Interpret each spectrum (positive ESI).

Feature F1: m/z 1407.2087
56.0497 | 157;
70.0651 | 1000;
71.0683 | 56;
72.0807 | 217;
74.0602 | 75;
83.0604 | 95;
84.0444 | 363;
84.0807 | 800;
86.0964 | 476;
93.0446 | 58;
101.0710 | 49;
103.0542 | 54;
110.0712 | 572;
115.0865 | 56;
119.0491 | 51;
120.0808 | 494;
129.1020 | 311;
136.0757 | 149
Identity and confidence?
Small ions: 136.0757 C8H10NO+, 129.1020 C6H13N2O+, 120.0808 C8H10N+, 115.0865 C5H11N2O+, 110.0712 C5H8N3+, 103.0542 C8H7+, 93.0446 C5H5N2+, 86.0964 C5H12N+, 84.0807 C5H10N+, 84.0444 C4H6NO+, 83.0604 C4H7N2+, 74.0602 C3H8NO+, 72.0807 C4H10N+, 70.0651 C4H8N+, 56.0497 C3H6N+. Possible markers: 120.0808 (phenylalanine immonium), 110.0712 (histidine immonium), 86.0964 (leucine or isoleucine immonium). Retention time: 5.5 min.

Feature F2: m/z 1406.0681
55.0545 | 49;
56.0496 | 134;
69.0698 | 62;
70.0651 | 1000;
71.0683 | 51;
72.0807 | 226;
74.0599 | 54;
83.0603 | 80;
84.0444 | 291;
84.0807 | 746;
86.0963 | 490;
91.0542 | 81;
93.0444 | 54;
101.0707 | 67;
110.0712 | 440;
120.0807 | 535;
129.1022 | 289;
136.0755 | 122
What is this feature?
Small ions: 136.0755 C8H10NO+, 129.1022 C6H13N2O+, 120.0807 C8H10N+, 110.0712 C5H8N3+, 101.0707 C4H9N2O+, 93.0444 C5H5N2+, 91.0542 C7H7+, 86.0963 C5H12N+, 84.0807 C5H10N+, 84.0444 C4H6NO+, 83.0603 C4H7N2+, 74.0599 C3H8NO+, 72.0807 C4H10N+, 70.0651 C4H8N+, 69.0698 C5H9+, 56.0496 C3H6N+. Possible markers: 120.0807 (phenylalanine immonium), 110.0712 (histidine immonium), 86.0963 (leucine or isoleucine immonium). Retention time: 5.6 min.

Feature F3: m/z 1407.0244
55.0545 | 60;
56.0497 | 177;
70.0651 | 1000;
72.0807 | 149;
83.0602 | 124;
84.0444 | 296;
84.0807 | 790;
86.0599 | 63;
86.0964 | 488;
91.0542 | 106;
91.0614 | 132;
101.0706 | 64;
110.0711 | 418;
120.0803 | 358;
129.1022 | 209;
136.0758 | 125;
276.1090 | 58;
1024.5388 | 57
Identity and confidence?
Small ions: 136.0758 C8H10NO+, 129.1022 C6H13N2O+, 120.0803 C8H10N+, 110.0711 C5H8N3+, 101.0706 C4H9N2O+, 91.0542 C7H7+, 86.0964 C5H12N+, 86.0599 C4H8NO+, 84.0807 C5H10N+, 84.0444 C4H6NO+, 83.0602 C4H7N2+, 72.0807 C4H10N+, 70.0651 C4H8N+, 56.0497 C3H6N+, 55.0545 C4H7+. Possible markers: 120.0803 (phenylalanine immonium), 110.0711 (histidine immonium), 86.0964 (leucine or isoleucine immonium). Retention time: 5.6 min.

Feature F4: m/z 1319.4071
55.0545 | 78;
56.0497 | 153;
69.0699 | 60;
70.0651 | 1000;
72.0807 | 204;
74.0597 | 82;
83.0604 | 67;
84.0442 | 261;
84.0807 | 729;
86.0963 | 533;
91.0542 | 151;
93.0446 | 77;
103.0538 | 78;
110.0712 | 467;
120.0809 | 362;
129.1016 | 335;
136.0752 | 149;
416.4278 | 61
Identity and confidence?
Small ions: 136.0752 C8H10NO+, 129.1016 C6H13N2O+, 120.0809 C8H10N+, 110.0712 C5H8N3+, 103.0538 C8H7+, 93.0446 C5H5N2+, 91.0542 C7H7+, 86.0963 C5H12N+, 84.0807 C5H10N+, 84.0442 C4H6NO+, 83.0604 C4H7N2+, 74.0597 C3H8NO+, 72.0807 C4H10N+, 70.0651 C4H8N+, 69.0699 C5H9+, 56.0497 C3H6N+, 55.0545 C4H7+. Possible markers: 120.0809 (phenylalanine immonium), 110.0712 (histidine immonium), 91.0542 (benzyl or tropylium). Retention time: 5.6 min.

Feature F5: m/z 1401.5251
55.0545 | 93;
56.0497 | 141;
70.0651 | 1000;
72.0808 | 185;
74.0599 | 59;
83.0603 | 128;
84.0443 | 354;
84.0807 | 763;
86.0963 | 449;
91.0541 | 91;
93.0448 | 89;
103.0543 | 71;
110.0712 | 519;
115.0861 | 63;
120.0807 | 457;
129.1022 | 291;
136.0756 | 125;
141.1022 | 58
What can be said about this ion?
Small ions: 141.1022 C7H13N2O+, 136.0756 C8H10NO+, 129.1022 C6H13N2O+, 120.0807 C8H10N+, 115.0861 C5H11N2O+, 110.0712 C5H8N3+, 103.0543 C8H7+, 93.0448 C5H5N2+, 91.0541 C7H7+, 86.0963 C5H12N+, 84.0807 C5H10N+, 84.0443 C4H6NO+, 83.0603 C4H7N2+, 74.0599 C3H8NO+, 72.0808 C4H10N+, 70.0651 C4H8N+, 56.0497 C3H6N+, 55.0545 C4H7+. Possible markers: 120.0807 (phenylalanine immonium), 110.0712 (histidine immonium), 86.0963 (leucine or isoleucine immonium). Retention time: 5.6 min.

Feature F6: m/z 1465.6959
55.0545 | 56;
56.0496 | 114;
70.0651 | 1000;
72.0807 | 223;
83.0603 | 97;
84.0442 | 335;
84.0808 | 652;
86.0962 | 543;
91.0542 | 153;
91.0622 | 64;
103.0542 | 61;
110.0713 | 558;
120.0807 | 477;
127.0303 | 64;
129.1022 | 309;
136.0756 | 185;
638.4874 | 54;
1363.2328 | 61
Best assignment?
Small ions: 136.0756 C8H10NO+, 129.1022 C6H13N2O+, 120.0807 C8H10N+, 110.0713 C5H8N3+, 103.0542 C8H7+, 91.0542 C7H7+, 86.0962 C5H12N+, 84.0808 C5H10N+, 84.0442 C4H6NO+, 83.0603 C4H7N2+, 72.0807 C4H10N+, 70.0651 C4H8N+, 56.0496 C3H6N+, 55.0545 C4H7+. Possible markers: 136.0756 (tyrosine immonium), 120.0807 (phenylalanine immonium), 110.0713 (histidine immonium). Retention time: 5.6 min.

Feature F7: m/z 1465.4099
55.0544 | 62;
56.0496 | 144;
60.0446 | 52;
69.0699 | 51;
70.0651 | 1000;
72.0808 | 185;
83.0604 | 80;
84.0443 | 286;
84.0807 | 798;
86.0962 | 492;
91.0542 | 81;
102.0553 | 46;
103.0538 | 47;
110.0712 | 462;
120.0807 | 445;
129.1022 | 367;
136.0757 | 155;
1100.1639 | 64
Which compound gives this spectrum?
Small ions: 136.0757 C8H10NO+, 129.1022 C6H13N2O+, 120.0807 C8H10N+, 110.0712 C5H8N3+, 91.0542 C7H7+, 86.0962 C5H12N+, 84.0807 C5H10N+, 84.0443 C4H6NO+, 83.0604 C4H7N2+, 72.0808 C4H10N+, 70.0651 C4H8N+, 69.0699 C5H9+, 60.0446 C2H6NO+, 56.0496 C3H6N+, 55.0544 C4H7+. Possible markers: 136.0757 (tyrosine immonium), 120.0807 (phenylalanine immonium), 110.0712 (histidine immonium). Retention time: 5.7 min.

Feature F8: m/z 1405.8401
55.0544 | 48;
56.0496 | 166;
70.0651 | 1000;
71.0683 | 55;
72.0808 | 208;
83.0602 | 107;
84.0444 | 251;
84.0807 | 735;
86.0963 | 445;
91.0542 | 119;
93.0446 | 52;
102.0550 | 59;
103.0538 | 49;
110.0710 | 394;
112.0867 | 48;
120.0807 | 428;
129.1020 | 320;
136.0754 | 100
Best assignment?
Small ions: 136.0754 C8H10NO+, 129.1020 C6H13N2O+, 120.0807 C8H10N+, 110.0710 C5H8N3+, 102.0550 C4H8NO2+, 93.0446 C5H5N2+, 91.0542 C7H7+, 86.0963 C5H12N+, 84.0807 C5H10N+, 84.0444 C4H6NO+, 83.0602 C4H7N2+, 72.0808 C4H10N+, 70.0651 C4H8N+, 56.0496 C3H6N+. Possible markers: 120.0807 (phenylalanine immonium), 110.0710 (histidine immonium), 86.0963 (leucine or isoleucine immonium). Retention time: 5.7 min.

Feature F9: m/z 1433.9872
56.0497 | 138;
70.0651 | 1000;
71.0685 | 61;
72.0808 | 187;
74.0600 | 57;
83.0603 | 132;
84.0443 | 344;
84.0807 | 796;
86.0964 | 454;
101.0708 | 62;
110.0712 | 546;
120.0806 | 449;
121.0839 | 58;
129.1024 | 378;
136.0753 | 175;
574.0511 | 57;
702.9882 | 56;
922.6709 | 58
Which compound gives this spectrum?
Small ions: 136.0753 C8H10NO+, 129.1024 C6H13N2O+, 120.0806 C8H10N+, 110.0712 C5H8N3+, 101.0708 C4H9N2O+, 86.0964 C5H12N+, 84.0807 C5H10N+, 84.0443 C4H6NO+, 83.0603 C4H7N2+, 74.0600 C3H8NO+, 72.0808 C4H10N+, 70.0651 C4H8N+, 56.0497 C3H6N+. Possible markers: 136.0753 (tyrosine immonium), 120.0806 (phenylalanine immonium), 110.0712 (histidine immonium). Retention time: 5.7 min.

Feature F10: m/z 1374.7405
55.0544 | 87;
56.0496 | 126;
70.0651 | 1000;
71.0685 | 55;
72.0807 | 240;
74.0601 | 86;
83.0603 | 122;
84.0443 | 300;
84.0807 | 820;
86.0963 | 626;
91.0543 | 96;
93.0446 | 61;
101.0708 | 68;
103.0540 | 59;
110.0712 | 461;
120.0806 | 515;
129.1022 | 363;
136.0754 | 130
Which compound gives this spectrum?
Small ions: 136.0754 C8H10NO+, 129.1022 C6H13N2O+, 120.0806 C8H10N+, 110.0712 C5H8N3+, 103.0540 C8H7+, 101.0708 C4H9N2O+, 93.0446 C5H5N2+, 91.0543 C7H7+, 86.0963 C5H12N+, 84.0807 C5H10N+, 84.0443 C4H6NO+, 83.0603 C4H7N2+, 74.0601 C3H8NO+, 72.0807 C4H10N+, 70.0651 C4H8N+, 56.0496 C3H6N+, 55.0544 C4H7+. Possible markers: 120.0806 (phenylalanine immonium), 110.0712 (histidine immonium), 86.0963 (leucine or isoleucine immonium). Retention time: 5.8 min.

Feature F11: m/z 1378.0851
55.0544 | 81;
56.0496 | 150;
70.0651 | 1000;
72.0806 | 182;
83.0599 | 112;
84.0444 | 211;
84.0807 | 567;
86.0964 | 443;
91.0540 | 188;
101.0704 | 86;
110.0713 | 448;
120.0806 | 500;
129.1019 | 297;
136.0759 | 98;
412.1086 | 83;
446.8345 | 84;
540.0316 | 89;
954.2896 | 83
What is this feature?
Small ions: 136.0759 C8H10NO+, 129.1019 C6H13N2O+, 120.0806 C8H10N+, 110.0713 C5H8N3+, 101.0704 C4H9N2O+, 91.0540 C7H7+, 86.0964 C5H12N+, 84.0807 C5H10N+, 84.0444 C4H6NO+, 83.0599 C4H7N2+, 72.0806 C4H10N+, 70.0651 C4H8N+, 56.0496 C3H6N+, 55.0544 C4H7+. Possible markers: 120.0806 (phenylalanine immonium), 110.0713 (histidine immonium), 91.0540 (benzyl or tropylium). Retention time: 5.8 min.

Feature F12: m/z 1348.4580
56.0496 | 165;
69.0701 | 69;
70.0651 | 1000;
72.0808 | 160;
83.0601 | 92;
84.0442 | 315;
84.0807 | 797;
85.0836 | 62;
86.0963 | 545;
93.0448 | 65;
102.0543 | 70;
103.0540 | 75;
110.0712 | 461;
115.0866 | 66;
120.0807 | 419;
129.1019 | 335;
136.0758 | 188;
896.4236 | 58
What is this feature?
Small ions: 136.0758 C8H10NO+, 129.1019 C6H13N2O+, 120.0807 C8H10N+, 115.0866 C5H11N2O+, 110.0712 C5H8N3+, 103.0540 C8H7+, 102.0543 C4H8NO2+, 93.0448 C5H5N2+, 86.0963 C5H12N+, 84.0807 C5H10N+, 84.0442 C4H6NO+, 83.0601 C4H7N2+, 72.0808 C4H10N+, 70.0651 C4H8N+, 69.0701 C5H9+, 56.0496 C3H6N+. Possible markers: 136.0758 (tyrosine immonium), 120.0807 (phenylalanine immonium), 110.0712 (histidine immonium). Retention time: 5.8 min.

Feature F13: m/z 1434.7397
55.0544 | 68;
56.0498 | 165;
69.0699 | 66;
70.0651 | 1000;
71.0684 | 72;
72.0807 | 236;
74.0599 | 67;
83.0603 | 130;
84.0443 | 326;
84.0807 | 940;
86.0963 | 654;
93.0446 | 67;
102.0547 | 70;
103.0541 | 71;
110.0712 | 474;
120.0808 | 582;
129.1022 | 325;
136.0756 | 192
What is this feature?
Small ions: 136.0756 C8H10NO+, 129.1022 C6H13N2O+, 120.0808 C8H10N+, 110.0712 C5H8N3+, 103.0541 C8H7+, 102.0547 C4H8NO2+, 93.0446 C5H5N2+, 86.0963 C5H12N+, 84.0807 C5H10N+, 84.0443 C4H6NO+, 83.0603 C4H7N2+, 74.0599 C3H8NO+, 72.0807 C4H10N+, 70.0651 C4H8N+, 69.0699 C5H9+, 56.0498 C3H6N+, 55.0544 C4H7+. Possible markers: 136.0756 (tyrosine immonium), 120.0808 (phenylalanine immonium), 110.0712 (histidine immonium). Retention time: 5.9 min.

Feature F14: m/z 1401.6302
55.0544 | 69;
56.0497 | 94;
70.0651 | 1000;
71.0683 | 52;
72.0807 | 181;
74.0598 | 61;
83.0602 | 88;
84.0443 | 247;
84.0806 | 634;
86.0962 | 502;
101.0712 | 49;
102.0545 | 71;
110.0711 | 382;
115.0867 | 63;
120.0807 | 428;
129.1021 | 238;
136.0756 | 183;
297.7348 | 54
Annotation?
Small ions: 136.0756 C8H10NO+, 129.1021 C6H13N2O+, 120.0807 C8H10N+, 115.0867 C5H11N2O+, 110.0711 C5H8N3+, 102.0545 C4H8NO2+, 86.0962 C5H12N+, 84.0806 C5H10N+, 84.0443 C4H6NO+, 83.0602 C4H7N2+, 74.0598 C3H8NO+, 72.0807 C4H10N+, 70.0651 C4H8N+, 56.0497 C3H6N+, 55.0544 C4H7+. Possible markers: 136.0756 (tyrosine immonium), 120.0807 (phenylalanine immonium), 110.0711 (histidine immonium). Retention time: 6.0 min.

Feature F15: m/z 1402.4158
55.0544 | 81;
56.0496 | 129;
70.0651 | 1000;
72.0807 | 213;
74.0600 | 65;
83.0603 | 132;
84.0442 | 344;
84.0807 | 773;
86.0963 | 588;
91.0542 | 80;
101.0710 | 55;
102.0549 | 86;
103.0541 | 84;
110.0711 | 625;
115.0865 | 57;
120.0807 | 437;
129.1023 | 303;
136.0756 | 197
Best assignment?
Small ions: 136.0756 C8H10NO+, 129.1023 C6H13N2O+, 120.0807 C8H10N+, 115.0865 C5H11N2O+, 110.0711 C5H8N3+, 103.0541 C8H7+, 102.0549 C4H8NO2+, 101.0710 C4H9N2O+, 91.0542 C7H7+, 86.0963 C5H12N+, 84.0807 C5H10N+, 84.0442 C4H6NO+, 83.0603 C4H7N2+, 74.0600 C3H8NO+, 72.0807 C4H10N+, 70.0651 C4H8N+, 56.0496 C3H6N+, 55.0544 C4H7+. Possible markers: 136.0756 (tyrosine immonium), 120.0807 (phenylalanine immonium), 110.0711 (histidine immonium). Retention time: 6.0 min.

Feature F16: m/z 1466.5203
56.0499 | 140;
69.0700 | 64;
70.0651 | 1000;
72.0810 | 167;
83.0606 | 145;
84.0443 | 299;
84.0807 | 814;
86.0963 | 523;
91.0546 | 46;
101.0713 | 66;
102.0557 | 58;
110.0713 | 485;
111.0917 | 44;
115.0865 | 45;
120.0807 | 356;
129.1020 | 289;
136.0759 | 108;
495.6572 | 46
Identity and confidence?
Small ions: 136.0759 C8H10NO+, 129.1020 C6H13N2O+, 120.0807 C8H10N+, 110.0713 C5H8N3+, 101.0713 C4H9N2O+, 86.0963 C5H12N+, 84.0807 C5H10N+, 84.0443 C4H6NO+, 83.0606 C4H7N2+, 72.0810 C4H10N+, 70.0651 C4H8N+, 69.0700 C5H9+, 56.0499 C3H6N+. Possible markers: 120.0807 (phenylalanine immonium), 110.0713 (histidine immonium), 86.0963 (leucine or isoleucine immonium). Retention time: 6.0 min.

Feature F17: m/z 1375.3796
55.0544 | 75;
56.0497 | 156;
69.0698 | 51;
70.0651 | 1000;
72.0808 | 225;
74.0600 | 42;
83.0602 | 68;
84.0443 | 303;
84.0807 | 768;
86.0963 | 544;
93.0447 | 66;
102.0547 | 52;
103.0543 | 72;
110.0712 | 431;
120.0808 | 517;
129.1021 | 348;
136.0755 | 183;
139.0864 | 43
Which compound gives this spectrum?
Small ions: 136.0755 C8H10NO+, 129.1021 C6H13N2O+, 120.0808 C8H10N+, 110.0712 C5H8N3+, 103.0543 C8H7+, 102.0547 C4H8NO2+, 93.0447 C5H5N2+, 86.0963 C5H12N+, 84.0807 C5H10N+, 84.0443 C4H6NO+, 83.0602 C4H7N2+, 72.0808 C4H10N+, 70.0651 C4H8N+, 69.0698 C5H9+, 56.0497 C3H6N+, 55.0544 C4H7+. Possible markers: 136.0755 (tyrosine immonium), 120.0808 (phenylalanine immonium), 110.0712 (histidine immonium). Retention time: 6.1 min.

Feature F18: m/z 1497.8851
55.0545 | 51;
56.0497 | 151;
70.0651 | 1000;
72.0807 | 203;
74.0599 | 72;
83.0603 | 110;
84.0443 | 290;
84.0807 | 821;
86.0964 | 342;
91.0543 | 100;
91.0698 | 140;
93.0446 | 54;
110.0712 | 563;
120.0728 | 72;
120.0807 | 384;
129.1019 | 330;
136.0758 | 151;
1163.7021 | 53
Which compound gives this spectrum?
Small ions: 136.0758 C8H10NO+, 129.1019 C6H13N2O+, 120.0807 C8H10N+, 110.0712 C5H8N3+, 93.0446 C5H5N2+, 91.0543 C7H7+, 86.0964 C5H12N+, 84.0807 C5H10N+, 84.0443 C4H6NO+, 83.0603 C4H7N2+, 74.0599 C3H8NO+, 72.0807 C4H10N+, 70.0651 C4H8N+, 56.0497 C3H6N+, 55.0545 C4H7+. Possible markers: 136.0758 (tyrosine immonium), 120.0807 (phenylalanine immonium), 110.0712 (histidine immonium). Retention time: 6.1 min.

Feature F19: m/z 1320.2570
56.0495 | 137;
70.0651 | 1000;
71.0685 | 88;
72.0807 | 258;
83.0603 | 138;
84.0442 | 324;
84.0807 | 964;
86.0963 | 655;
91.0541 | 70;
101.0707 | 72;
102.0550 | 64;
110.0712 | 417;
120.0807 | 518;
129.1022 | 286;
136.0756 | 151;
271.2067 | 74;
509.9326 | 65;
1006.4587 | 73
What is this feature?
Small ions: 136.0756 C8H10NO+, 129.1022 C6H13N2O+, 120.0807 C8H10N+, 110.0712 C5H8N3+, 102.0550 C4H8NO2+, 101.0707 C4H9N2O+, 91.0541 C7H7+, 86.0963 C5H12N+, 84.0807 C5H10N+, 84.0442 C4H6NO+, 83.0603 C4H7N2+, 72.0807 C4H10N+, 70.0651 C4H8N+, 56.0495 C3H6N+. Possible markers: 136.0756 (tyrosine immonium), 120.0807 (phenylalanine immonium), 110.0712 (histidine immonium). Retention time: 6.1 min.

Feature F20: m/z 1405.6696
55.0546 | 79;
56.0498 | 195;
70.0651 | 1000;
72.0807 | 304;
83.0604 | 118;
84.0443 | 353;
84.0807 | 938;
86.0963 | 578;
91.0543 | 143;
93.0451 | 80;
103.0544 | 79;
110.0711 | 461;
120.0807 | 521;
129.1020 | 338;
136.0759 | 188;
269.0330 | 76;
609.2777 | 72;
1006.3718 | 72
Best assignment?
Small ions: 136.0759 C8H10NO+, 129.1020 C6H13N2O+, 120.0807 C8H10N+, 110.0711 C5H8N3+, 103.0544 C8H7+, 93.0451 C5H5N2+, 91.0543 C7H7+, 86.0963 C5H12N+, 84.0807 C5H10N+, 84.0443 C4H6NO+, 83.0604 C4H7N2+, 72.0807 C4H10N+, 70.0651 C4H8N+, 56.0498 C3H6N+, 55.0546 C4H7+. Possible markers: 136.0759 (tyrosine immonium), 120.0807 (phenylalanine immonium), 110.0711 (histidine immonium). Retention time: 6.2 min.

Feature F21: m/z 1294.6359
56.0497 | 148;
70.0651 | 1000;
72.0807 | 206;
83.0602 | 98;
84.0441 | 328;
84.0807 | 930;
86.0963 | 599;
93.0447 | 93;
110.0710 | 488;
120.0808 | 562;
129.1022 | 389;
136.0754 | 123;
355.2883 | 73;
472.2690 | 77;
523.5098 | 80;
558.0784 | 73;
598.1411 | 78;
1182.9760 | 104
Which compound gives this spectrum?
Small ions: 136.0754 C8H10NO+, 129.1022 C6H13N2O+, 120.0808 C8H10N+, 110.0710 C5H8N3+, 93.0447 C5H5N2+, 86.0963 C5H12N+, 84.0807 C5H10N+, 84.0441 C4H6NO+, 83.0602 C4H7N2+, 72.0807 C4H10N+, 70.0651 C4H8N+, 56.0497 C3H6N+. Possible markers: 120.0808 (phenylalanine immonium), 110.0710 (histidine immonium), 86.0963 (leucine or isoleucine immonium). Retention time: 6.3 min.

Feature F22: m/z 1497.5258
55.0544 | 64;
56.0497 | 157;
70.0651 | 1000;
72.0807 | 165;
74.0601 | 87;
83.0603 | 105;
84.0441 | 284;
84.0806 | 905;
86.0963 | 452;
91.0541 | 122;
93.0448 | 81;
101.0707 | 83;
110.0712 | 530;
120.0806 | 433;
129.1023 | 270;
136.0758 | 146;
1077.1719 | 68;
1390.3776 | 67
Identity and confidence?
Small ions: 136.0758 C8H10NO+, 129.1023 C6H13N2O+, 120.0806 C8H10N+, 110.0712 C5H8N3+, 101.0707 C4H9N2O+, 93.0448 C5H5N2+, 91.0541 C7H7+, 86.0963 C5H12N+, 84.0806 C5H10N+, 84.0441 C4H6NO+, 83.0603 C4H7N2+, 74.0601 C3H8NO+, 72.0807 C4H10N+, 70.0651 C4H8N+, 56.0497 C3H6N+, 55.0544 C4H7+. Possible markers: 120.0806 (phenylalanine immonium), 110.0712 (histidine immonium), 86.0963 (leucine or isoleucine immonium). Retention time: 6.4 min.

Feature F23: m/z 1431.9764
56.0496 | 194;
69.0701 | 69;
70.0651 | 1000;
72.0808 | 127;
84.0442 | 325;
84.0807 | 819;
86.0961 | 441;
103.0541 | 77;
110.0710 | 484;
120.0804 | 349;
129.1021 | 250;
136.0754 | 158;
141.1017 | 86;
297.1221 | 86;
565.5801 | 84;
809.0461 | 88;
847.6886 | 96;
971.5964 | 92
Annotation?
Small ions: 141.1017 C7H13N2O+, 136.0754 C8H10NO+, 129.1021 C6H13N2O+, 120.0804 C8H10N+, 110.0710 C5H8N3+, 103.0541 C8H7+, 86.0961 C5H12N+, 84.0807 C5H10N+, 84.0442 C4H6NO+, 72.0808 C4H10N+, 70.0651 C4H8N+, 69.0701 C5H9+, 56.0496 C3H6N+. Possible markers: 136.0754 (tyrosine immonium), 120.0804 (phenylalanine immonium), 110.0710 (histidine immonium). Retention time: 6.7 min.

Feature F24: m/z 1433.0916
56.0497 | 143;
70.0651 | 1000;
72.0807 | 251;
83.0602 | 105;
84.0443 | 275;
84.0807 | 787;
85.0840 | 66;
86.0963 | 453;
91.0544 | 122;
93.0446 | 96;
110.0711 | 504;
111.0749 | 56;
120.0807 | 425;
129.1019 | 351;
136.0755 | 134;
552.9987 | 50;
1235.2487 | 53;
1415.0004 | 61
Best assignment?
Small ions: 136.0755 C8H10NO+, 129.1019 C6H13N2O+, 120.0807 C8H10N+, 110.0711 C5H8N3+, 93.0446 C5H5N2+, 91.0544 C7H7+, 86.0963 C5H12N+, 84.0807 C5H10N+, 84.0443 C4H6NO+, 83.0602 C4H7N2+, 72.0807 C4H10N+, 70.0651 C4H8N+, 56.0497 C3H6N+. Possible markers: 120.0807 (phenylalanine immonium), 110.0711 (histidine immonium), 86.0963 (leucine or isoleucine immonium). Retention time: 6.8 min.

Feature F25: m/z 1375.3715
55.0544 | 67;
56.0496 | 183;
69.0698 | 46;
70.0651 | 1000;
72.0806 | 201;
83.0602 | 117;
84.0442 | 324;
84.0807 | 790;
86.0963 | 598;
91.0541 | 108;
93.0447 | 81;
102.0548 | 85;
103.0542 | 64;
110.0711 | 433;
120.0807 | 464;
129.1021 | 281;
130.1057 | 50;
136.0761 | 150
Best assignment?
Small ions: 129.1021 C6H13N2O+, 120.0807 C8H10N+, 110.0711 C5H8N3+, 103.0542 C8H7+, 102.0548 C4H8NO2+, 93.0447 C5H5N2+, 91.0541 C7H7+, 86.0963 C5H12N+, 84.0807 C5H10N+, 84.0442 C4H6NO+, 83.0602 C4H7N2+, 72.0806 C4H10N+, 70.0651 C4H8N+, 56.0496 C3H6N+, 55.0544 C4H7+. Possible markers: 120.0807 (phenylalanine immonium), 110.0711 (histidine immonium), 86.0963 (leucine or isoleucine immonium). Retention time: 6.9 min.

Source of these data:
Sample origin: Mus musculus
Instrument: Q Exactive
Material: blood serum
Genotype: wild type
Extract: 70% methanol
Study: BAAT knockout mouse metabolome
Accession: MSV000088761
